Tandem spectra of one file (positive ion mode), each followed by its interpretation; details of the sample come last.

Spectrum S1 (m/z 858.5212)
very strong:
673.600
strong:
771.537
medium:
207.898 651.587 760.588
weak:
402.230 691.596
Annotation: Composition C46H78NNaO10P+; not identified further. A better scan would help confirm this. Much of the strong signal is not assigned to this ion. RT 51.0 min.

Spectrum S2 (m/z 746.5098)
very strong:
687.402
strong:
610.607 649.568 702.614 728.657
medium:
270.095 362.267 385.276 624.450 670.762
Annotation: Best ion formula, uncertain: C43H73NO7P+. RT 51.0 min.

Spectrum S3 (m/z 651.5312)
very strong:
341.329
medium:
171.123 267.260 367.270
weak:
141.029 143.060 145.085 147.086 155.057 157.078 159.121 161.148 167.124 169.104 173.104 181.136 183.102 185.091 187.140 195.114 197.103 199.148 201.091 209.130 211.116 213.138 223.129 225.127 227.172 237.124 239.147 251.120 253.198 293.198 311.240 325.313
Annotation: Composition C43H71O4+; not identified further. A better scan would help confirm this. Much of the strong signal is not assigned to this ion. RT 51.1 min.

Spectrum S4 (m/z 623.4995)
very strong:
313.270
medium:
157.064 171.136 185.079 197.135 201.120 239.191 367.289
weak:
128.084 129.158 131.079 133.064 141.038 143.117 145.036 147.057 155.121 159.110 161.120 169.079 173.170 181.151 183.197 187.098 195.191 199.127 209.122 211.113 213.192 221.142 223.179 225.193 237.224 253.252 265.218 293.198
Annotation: Composition C41H67O4+; not identified further. A better scan would help confirm this. Much of the strong signal is not assigned to this ion. RT 51.9 min.

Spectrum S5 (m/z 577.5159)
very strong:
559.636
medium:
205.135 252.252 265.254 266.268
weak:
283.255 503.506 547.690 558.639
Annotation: Composition C37H69O4+; not identified further. A better scan would help confirm this. RT 52.2 min.

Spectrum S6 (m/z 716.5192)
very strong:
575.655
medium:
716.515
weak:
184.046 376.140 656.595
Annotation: Composition C39H75NO8P+; not identified further. A better scan would help confirm this. Much of the strong signal is not assigned to this ion. RT 52.5 min.

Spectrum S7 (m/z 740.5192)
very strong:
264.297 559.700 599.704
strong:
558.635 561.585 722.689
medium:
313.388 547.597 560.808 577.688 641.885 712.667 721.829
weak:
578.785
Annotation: Best ion formula, uncertain: C41H75NO8P+. RT 52.6 min.

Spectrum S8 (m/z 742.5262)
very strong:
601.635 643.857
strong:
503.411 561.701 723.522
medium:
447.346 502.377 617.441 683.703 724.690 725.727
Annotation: Best ion formula, uncertain: C41H75NO8P+. What was isolated is the M+2 isotope of that ion. RT 52.7 min.

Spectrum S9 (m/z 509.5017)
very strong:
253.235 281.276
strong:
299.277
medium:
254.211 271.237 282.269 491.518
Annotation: Composition C32H65N2O2+; not identified further. A better scan would help confirm this. Much of the strong signal is not assigned to this ion. RT 53.6 min.

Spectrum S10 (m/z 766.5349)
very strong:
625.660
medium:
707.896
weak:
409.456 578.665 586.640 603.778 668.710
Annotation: Best ion formula, uncertain: C43H77NO8P+. RT 54.7 min.

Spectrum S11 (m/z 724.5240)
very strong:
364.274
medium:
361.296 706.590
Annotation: Best ion formula, uncertain: C41H75NO7P+. (p = 0.72). RT 54.7 min.

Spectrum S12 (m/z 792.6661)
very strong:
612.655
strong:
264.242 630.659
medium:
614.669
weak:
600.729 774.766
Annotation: Likely formula C48H91NO8 ([M+H-H2O]+, ion C48H90NO7+). A better scan would help confirm this. (p = 0.79). RT 55.0 min.

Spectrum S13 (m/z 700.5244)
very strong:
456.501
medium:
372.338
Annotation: Composition C39H75NO7P+; not identified further. A better scan would help confirm this. RT 55.0 min.

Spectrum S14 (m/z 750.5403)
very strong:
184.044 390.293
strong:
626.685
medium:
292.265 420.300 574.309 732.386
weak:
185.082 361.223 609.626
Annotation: Best ion formula, uncertain: C43H77NO7P+. RT 55.1 min.

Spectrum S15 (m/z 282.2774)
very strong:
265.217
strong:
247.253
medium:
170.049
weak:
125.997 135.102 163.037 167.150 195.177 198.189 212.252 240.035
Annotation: Composition C18H36NO+; not identified further. A better scan would help confirm this. Much of the strong signal is not assigned to this ion. RT 55.1 min.

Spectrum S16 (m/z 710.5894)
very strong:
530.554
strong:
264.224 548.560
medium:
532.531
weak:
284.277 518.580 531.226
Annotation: Best ion formula, uncertain: C42H80NO7+. A better scan would help confirm this. RT 55.3 min.

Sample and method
Species: Mus musculus
Acquired on: LTQ Orbitrap Velos
This injection: strain: C57BL/6J; extract: MPLEx chloroform/methanol, lipid phase; material: brain cortex; time: 2 days; treatment: wild-type West Nile virus; method: LC-MS/MS lipidomics, positive mode, C18 150 mm
Project: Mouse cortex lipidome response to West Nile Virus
